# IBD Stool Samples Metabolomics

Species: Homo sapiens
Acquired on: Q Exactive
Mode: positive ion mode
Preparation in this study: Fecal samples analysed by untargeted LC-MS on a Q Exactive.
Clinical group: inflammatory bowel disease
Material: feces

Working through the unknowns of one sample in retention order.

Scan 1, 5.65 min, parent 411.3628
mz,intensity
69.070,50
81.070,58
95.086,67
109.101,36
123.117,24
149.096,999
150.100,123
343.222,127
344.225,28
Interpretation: Tentatively CC(C)=CCCC(C)CCCC(C)=CCCC1(C)CCc2cc(C)c(C)c(C)c2O1 or a related isomer (C29H46O, [M+H]+). Class: Prenol lipids. (p = 0.51).
Peaks: 69.070 C5H9+; 81.070 C6H9+; 95.086 C7H11+; 149.096 C10H13O+
Candidates for C29H46O [M+H]+, with the chance of each: CC(C)=CCCC(C)CCCC(C)=CCCC1(C)CCc2cc(C)c(C)c(C)c2O1 (0.27); CC(C)=CCCC(C)=CCCC(C)CCCC1(C)CCc2c(C)cc(C)c(C)c2O1 (in silico) (0.13); something else (0.60)

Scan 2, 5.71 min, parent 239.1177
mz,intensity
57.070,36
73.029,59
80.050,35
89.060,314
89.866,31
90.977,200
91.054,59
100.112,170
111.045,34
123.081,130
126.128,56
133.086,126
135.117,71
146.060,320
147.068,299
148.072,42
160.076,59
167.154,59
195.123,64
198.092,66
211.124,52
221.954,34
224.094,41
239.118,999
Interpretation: Ion formula probably C15H15N2O+. This scan alone may not settle the call.

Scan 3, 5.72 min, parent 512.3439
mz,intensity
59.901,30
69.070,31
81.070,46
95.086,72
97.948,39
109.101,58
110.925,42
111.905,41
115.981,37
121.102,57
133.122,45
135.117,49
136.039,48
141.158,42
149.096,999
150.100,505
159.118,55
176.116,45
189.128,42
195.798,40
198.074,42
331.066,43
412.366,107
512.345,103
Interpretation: By mass alone: 159.118 C12H15+, 149.096 C10H13O+, 121.102 C9H13+, 109.101 C8H13+, 95.086 C7H11+. No formula scored well. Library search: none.

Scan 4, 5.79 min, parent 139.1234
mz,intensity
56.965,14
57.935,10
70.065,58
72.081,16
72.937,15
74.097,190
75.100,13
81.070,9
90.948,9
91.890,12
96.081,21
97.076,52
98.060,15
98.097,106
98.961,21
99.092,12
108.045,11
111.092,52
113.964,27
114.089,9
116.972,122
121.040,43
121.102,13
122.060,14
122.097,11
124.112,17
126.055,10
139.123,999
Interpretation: Ion formula probably C8H15N2+. This scan alone may not settle the call. (p = 0.72).
Peaks: 70.065 C4H8N+ loss of C4H7N; 72.081 C4H10N+ loss of C4H5N; 74.097 C4H12N+ loss of C4H3N; 81.070 C6H9+ loss of C2H6N2; 96.081 C6H10N+ loss of C2H5N; 97.076 C5H9N2+ loss of C3H6; 98.097 C6H12N+ loss of C2H3N; 99.092 C5H11N2+ loss of C3H4; 111.092 C6H11N2+ loss of C2H4; 122.097 C8H12N+ loss of NH3; 139.123 C8H15N2+ (precursor)

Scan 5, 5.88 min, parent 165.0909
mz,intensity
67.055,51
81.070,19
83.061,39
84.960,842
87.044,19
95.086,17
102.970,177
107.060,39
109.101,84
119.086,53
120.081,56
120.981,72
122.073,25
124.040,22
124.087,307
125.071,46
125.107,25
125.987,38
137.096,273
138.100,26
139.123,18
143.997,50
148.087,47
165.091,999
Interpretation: Ion C10H13O2+, likely [M+H]+ of C10H12O2; structure open.

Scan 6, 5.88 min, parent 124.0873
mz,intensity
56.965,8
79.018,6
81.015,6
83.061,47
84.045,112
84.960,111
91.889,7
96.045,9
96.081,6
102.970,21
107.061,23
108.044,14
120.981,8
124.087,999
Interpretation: Ion formula probably C6H10N3+. This spectrum alone may not be enough to confirm it.

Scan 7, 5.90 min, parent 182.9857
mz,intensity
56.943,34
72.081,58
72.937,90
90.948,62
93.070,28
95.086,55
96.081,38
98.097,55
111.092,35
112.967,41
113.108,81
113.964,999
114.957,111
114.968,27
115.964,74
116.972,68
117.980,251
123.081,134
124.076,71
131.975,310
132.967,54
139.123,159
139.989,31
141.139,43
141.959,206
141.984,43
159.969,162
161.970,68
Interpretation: Likely inorganic or metal-containing ion. (p = 0.80)

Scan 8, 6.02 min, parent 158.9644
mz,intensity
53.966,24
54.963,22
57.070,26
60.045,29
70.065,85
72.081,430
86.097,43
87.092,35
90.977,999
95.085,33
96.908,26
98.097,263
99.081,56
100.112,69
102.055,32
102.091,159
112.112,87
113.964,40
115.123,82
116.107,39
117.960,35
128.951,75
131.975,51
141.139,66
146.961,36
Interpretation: No formula scored well. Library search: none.

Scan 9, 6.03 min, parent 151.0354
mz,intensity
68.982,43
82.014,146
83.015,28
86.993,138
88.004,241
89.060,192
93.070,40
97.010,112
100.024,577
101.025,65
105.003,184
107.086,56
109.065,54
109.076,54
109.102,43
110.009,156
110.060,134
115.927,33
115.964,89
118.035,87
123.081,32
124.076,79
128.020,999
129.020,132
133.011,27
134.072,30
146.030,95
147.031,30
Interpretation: Probably not a sample metabolite as such: magnesium adduct ion, MgC5H7N2O2+. This scan alone may not settle the call. (p = 0.80)

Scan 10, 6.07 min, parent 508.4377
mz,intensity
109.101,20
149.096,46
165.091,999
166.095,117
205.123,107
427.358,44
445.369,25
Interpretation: Ion C31H58NO4+, likely [M+NH4]+ of C31H54O4; structure open. Class: Prenol lipids. (p = 0.87).
Peaks: 149.096 C10H13O+; 165.091 C10H13O2+; 205.123 C13H17O2+; 427.358 C29H47O2+ loss of C2H11NO2

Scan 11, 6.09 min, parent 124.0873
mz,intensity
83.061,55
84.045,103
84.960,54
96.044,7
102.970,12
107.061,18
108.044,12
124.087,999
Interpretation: Ion formula probably C6H10N3+.

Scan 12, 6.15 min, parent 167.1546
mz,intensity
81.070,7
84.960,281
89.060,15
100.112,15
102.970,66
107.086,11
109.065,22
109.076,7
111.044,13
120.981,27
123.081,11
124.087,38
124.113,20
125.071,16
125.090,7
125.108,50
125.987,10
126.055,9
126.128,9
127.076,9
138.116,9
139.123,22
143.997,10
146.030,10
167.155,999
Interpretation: Ion formula probably C10H19N2+. This spectrum alone may not be enough to confirm it.

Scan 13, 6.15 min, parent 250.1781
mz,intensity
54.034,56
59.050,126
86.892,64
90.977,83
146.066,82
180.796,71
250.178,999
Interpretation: Ion formula C13H25NNaO2+; adduct and structure open. This ion alone may not settle the call.

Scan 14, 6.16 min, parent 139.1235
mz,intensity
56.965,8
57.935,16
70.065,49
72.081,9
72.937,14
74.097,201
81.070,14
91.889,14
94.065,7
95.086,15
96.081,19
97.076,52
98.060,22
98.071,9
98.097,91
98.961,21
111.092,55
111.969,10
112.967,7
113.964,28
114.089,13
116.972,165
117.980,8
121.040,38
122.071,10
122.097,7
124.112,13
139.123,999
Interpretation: Ion formula probably C8H15N2+. This scan alone may not settle the call. (p = 0.85).
Peaks: 70.065 C4H8N+ loss of C4H7N; 72.081 C4H10N+ loss of C4H5N; 74.097 C4H12N+ loss of C4H3N; 81.070 C6H9+ loss of C2H6N2; 95.086 C7H11+ loss of CH4N2; 96.081 C6H10N+ loss of C2H5N; 97.076 C5H9N2+ loss of C3H6; 98.097 C6H12N+ loss of C2H3N; 111.092 C6H11N2+ loss of C2H4; 139.123 C8H15N2+ (precursor)

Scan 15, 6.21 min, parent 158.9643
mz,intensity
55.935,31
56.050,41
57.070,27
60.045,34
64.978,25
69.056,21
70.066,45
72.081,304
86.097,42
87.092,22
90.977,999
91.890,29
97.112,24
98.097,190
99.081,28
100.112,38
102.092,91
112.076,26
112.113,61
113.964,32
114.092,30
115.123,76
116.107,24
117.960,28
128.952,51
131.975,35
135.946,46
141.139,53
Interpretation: No formula scored well. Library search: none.

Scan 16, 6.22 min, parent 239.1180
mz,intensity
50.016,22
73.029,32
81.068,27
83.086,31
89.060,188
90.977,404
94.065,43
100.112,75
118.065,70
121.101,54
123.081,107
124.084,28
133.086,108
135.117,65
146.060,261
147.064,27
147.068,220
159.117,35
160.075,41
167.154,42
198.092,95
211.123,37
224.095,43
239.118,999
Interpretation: Ion formula probably C15H15N2O+. This spectrum alone may not be enough to confirm it.

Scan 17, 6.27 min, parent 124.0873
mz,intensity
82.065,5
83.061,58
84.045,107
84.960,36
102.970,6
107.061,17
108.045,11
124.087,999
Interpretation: Ion formula probably C6H10N3+.

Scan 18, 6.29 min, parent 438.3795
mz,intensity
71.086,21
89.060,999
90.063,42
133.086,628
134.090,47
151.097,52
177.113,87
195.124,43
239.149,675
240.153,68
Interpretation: Ion C23H52NO6+, likely [M+NH4]+ of C23H48O6; structure open. Class: Organooxygen compounds. (p = 0.89).
Peaks: 151.097 C6H15O4+; 195.124 C8H19O5+; 239.149 C10H23O6+ loss of C13H29N
Candidates for C23H48O6 [M+NH4]+, with the chance of each: 2-[2-[2-[2-(2-tridecoxyethoxy)ethoxy]ethoxy]ethoxy]ethanol, CCCCCCCCCCCCCOCCOCCOCCOCCOCCO (0.20); CCCCCCCCCCCC(C)OCCOCCOCCOCCOCCO (in silico) (0.11); something else (0.69)

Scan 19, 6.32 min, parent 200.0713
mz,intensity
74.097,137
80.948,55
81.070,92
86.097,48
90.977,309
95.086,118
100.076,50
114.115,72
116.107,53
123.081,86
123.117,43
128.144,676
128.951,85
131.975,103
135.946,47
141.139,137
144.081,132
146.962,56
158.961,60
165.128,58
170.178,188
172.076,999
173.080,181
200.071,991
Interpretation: Precursor loses CO to 172.076. By mass alone: 144.081 C10H10N+, 123.081 C8H11O+. No formula scored well. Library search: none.
